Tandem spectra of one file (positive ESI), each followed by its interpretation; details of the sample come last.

{"id": "S1", "precursor_mz": 302.1394, "productMz": [105.068,106.071,117.069,119.085,121.066,128.062,129.068,133.101,143.084,147.042,147.080,148.082,161.094,161.978,171.080,175.989,176.997,187.007,189.091,207.102,219.980,289.806], "abundance": [65.2,12.4,54.6,100.0,16.8,36.9,49.4,32.0,12.8,14.8,52.0,17.2,85.4,24.8,27.4,16.8,15.0,14.1,68.3,13.9,12.4,13.5], "assignment": ["","","C9H9+","C9H11+","C8H9O+","","","C10H13+","","","C10H11O+","","","","C12H11O+","","","","C12H13O2+","C12H15O3+ loss of C5H5NO","",""]}
Call: Best ion formula, uncertain: C17H20NO4+. Confidence 0.55. Retention time: 2.9 min. Collision energy 15.

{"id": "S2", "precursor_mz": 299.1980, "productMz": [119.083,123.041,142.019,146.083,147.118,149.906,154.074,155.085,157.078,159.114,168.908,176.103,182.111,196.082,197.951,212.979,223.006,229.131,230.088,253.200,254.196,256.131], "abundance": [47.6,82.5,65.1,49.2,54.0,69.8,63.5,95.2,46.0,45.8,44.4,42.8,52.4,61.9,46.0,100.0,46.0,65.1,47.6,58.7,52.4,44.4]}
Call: Ion formula C20H27O2+; adduct and structure open. A better scan would help confirm this. Some main peaks are unassigned, so the spectrum may be mixed. Retention time: 4.5 min. Collision energy 15.

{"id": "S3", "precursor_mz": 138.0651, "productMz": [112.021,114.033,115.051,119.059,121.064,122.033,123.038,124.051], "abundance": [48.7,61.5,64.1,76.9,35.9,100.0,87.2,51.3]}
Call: Best ion formula, uncertain: C6H8N3O+. A better scan would help confirm this. Some main peaks are unassigned, so the spectrum may be mixed. Retention time: 2.2 min. Collision energy 15.

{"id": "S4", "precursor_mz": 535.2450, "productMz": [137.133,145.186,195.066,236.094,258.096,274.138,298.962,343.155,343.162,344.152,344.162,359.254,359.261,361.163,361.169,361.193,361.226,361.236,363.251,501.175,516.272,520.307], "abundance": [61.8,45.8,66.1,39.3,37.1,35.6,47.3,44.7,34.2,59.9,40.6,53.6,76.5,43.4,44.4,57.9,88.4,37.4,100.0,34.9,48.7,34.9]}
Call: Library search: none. Formula: undetermined. Fragments with one fitting formula: 137.133 C10H17+. Retention time: 6.4 min. Collision energy 15.

{"id": "S5", "precursor_mz": 131.0484, "productMz": [102.045,102.120,103.053,104.057,131.048], "abundance": [12.0,2.1,100.0,11.9,16.2], "assignment": ["","","C8H7+ loss of CO","","C9H7O+ (precursor)"]}
Call: Ion formula C9H7O+; adduct and structure open. A better scan would help confirm this. Confidence 0.98. Retention time: 3.7 min. Collision energy 15.
Possible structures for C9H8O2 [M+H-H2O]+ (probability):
Cinnamic acid, O=C(O)C=Cc1ccccc1 0.30
other 0.70

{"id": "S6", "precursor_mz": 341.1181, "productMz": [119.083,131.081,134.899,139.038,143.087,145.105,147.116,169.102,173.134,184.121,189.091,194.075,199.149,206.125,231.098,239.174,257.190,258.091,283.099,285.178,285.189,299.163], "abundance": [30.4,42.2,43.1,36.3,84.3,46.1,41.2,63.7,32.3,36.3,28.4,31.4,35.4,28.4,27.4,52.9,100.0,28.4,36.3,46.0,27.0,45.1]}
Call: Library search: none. Formula: undetermined. Fragments with one fitting formula: 169.102 C13H13+, 131.081 C5H11N2O2+. Retention time: 5.8 min. Collision energy 15.

{"id": "S7", "precursor_mz": 200.1056, "productMz": [105.137,105.995,108.044,110.022,116.155,122.925,123.067,126.041,128.886,139.894,140.018,148.918,153.124,161.096,168.078,174.824,184.983,186.893,188.111,193.071,193.999,200.105], "abundance": [8.2,6.3,100.0,9.2,6.8,6.3,54.2,9.0,8.2,11.9,6.3,11.4,6.3,7.0,18.2,7.5,10.2,10.6,8.2,25.2,8.5,34.4], "assignment": ["","","C6H6NO+ loss of C7H8","","","","","","","","","","","C11H13O+ loss of C2HN","","","","","","","","C13H14NO+ (precursor)"]}
Call: [M+H]+ of C13H13NO; best candidate, uncertain: 4-methoxy-N-phenylaniline, COc1ccc(Nc2ccccc2)cc1. Class: Phenol ethers. A better scan would help confirm this. Confidence 0.61. Retention time: 7.9 min. Collision energy 15.
Possible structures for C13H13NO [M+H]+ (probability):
4-methoxy-N-phenylaniline, COc1ccc(Nc2ccccc2)cc1 0.61
other 0.39

{"id": "S8", "precursor_mz": 271.2033, "productMz": [103.054,105.070,112.074,115.054,119.049,123.044,133.064,135.116,143.049,147.043,152.106,156.093,161.059,171.044,171.068,176.077,189.053,190.058,197.132,199.148,213.166,254.196], "abundance": [12.1,27.4,13.7,100.0,10.9,22.8,33.0,11.5,28.3,26.5,13.0,9.0,28.1,17.2,10.2,11.8,86.0,11.3,14.3,14.5,9.9,9.8], "assignment": ["C8H7+","C8H9+","","C9H7+","C8H7O+","","C9H9O+","C10H15+","C10H7O+","","","","","","","","","","C15H17+ loss of C4H10O","C15H19+ loss of C4H8O","C16H21+ loss of C3H6O",""]}
Call: Ion formula C19H27O+; adduct and structure open. A better scan would help confirm this. Confidence 0.96. Retention time: 6.3 min. Collision energy 15.
Possible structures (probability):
Dehydroepiandrosterone, CC12CCC3C(CC=C4CC(O)CCC43C)C1CCC2=O as [M+H-H2O]+ 0.28
CC12CCC3C(=CC=C4CCCCC43C)C1CCC2=O as [M+H]+ 0.22
C=C1CC2(C)C(=O)CCC2C2CCC3=CCCCC3C12 as [M+H]+ 0.06
CC12CCC=C1C1=C(CC2)C2(C)CCC(=O)CC2CC1 as [M+H]+ (in silico) 0.04
other 0.40

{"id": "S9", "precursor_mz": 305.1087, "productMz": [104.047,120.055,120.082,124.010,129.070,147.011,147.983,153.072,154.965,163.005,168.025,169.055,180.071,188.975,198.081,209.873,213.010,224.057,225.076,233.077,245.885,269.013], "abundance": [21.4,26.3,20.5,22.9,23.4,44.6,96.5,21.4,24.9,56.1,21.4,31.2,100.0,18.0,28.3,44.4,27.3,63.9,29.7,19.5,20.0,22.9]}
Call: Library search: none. Formula: undetermined. Fragments with one fitting formula: 120.082 C8H10N+. Possible markers: 120.082 (phenylalanine immonium). Retention time: 2.9 min. Collision energy 15.

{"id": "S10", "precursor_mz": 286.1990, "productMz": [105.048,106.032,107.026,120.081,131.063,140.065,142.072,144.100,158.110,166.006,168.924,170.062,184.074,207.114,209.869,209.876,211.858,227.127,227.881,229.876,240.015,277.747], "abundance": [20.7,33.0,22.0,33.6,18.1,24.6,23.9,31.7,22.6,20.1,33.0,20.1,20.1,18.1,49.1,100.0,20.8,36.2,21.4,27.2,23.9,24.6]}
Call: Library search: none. Formula: undetermined. Neutral losses: C3H9N to 227.127. Retention time: 4.3 min. Collision energy 15.

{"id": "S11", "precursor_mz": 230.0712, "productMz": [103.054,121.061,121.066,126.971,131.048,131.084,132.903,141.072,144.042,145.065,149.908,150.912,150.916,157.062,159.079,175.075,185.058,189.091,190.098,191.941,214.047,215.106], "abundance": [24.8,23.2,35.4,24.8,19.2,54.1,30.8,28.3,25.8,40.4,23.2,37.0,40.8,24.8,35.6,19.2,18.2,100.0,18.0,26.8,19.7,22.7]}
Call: Ion formula C14H13ClN+; adduct and structure open. A better scan would help confirm this. Some main peaks are unassigned, so the spectrum may be mixed. Retention time: 3.7 min. Collision energy 15.

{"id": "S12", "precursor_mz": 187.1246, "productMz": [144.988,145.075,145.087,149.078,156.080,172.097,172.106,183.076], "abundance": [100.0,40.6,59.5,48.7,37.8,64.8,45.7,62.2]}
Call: Best ion formula, uncertain: C12H15N2+. This ion alone may not settle the call. Some main peaks are unassigned, so the spectrum may be mixed. Retention time: 12.9 min. Collision energy 15.

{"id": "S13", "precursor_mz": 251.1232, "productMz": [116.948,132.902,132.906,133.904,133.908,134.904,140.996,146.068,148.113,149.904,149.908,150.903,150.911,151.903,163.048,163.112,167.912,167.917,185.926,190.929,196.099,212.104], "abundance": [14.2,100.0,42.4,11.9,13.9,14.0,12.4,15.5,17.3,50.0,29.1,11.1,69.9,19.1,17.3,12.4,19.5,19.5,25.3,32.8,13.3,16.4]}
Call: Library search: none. Formula: undetermined. Fragments with one fitting formula: 148.113 C10H14N+. The spectrum may be mixed. Retention time: 4.7 min. Collision energy 15.

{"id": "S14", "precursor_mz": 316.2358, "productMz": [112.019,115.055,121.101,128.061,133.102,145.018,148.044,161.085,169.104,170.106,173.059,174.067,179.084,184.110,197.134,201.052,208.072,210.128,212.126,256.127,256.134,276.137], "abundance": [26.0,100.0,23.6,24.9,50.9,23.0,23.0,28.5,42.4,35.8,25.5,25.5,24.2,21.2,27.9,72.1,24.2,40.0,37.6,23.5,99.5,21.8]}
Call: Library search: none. Formula: undetermined. Fragments with one fitting formula: 133.102 C10H13+, 115.055 C9H7+. Retention time: 6.7 min. Collision energy 15.

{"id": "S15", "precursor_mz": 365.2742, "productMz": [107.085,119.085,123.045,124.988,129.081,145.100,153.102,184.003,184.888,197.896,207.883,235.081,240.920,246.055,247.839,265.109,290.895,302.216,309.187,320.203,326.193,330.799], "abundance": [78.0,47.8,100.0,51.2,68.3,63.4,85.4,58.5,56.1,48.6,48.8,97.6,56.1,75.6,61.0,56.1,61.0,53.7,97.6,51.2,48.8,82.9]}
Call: Best ion formula, uncertain: C19H38N2NaO3+. This ion alone may not settle the call. Some main peaks are unassigned, so the spectrum may be mixed. Retention time: 7.4 min. Collision energy 15.

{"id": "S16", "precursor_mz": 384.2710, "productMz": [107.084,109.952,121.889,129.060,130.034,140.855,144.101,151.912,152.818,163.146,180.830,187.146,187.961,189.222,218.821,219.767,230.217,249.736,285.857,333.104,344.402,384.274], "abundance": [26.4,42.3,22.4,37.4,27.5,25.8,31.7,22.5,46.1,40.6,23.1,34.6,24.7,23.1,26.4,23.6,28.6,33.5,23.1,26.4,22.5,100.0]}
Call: Best ion formula, uncertain: C21H38NO5+. A better scan would help confirm this. Some main peaks are unassigned, so the spectrum may be mixed. Retention time: 7.1 min. Collision energy 15.

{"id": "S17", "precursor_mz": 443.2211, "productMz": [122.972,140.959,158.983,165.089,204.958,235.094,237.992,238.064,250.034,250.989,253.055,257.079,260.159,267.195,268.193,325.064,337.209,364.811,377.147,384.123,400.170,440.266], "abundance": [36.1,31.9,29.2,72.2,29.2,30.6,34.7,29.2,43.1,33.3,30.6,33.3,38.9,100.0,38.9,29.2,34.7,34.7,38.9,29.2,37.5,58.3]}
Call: Best ion formula, uncertain: C20H36NaO9+. A better scan would help confirm this. Some main peaks are unassigned, so the spectrum may be mixed. Retention time: 7.3 min. Collision energy 15.

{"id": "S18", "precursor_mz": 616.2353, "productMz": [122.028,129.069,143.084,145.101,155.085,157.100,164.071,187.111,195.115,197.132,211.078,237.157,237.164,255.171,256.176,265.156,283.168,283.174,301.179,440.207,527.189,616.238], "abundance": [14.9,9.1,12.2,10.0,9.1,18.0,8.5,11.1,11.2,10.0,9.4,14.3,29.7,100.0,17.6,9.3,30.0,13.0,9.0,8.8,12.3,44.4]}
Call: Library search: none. Formula: undetermined. Retention time: 1.9 min. Collision energy 15.

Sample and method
MS platform: Waters SYNAPT G2-S
